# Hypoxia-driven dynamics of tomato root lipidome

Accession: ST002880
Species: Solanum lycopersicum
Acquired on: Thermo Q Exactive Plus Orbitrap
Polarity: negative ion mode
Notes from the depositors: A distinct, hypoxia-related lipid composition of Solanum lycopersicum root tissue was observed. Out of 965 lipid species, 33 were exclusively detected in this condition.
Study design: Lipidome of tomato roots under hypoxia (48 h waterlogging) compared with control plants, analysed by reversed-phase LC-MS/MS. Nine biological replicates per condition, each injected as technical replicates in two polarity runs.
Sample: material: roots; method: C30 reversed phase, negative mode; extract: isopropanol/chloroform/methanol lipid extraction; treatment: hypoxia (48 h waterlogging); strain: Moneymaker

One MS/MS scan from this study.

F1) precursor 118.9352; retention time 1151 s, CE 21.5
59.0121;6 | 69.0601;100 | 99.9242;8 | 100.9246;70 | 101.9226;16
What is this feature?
Likely inorganic or metal-containing ion. This scan alone may not settle the call. (p = 0.78) The spectrum may be mixed.
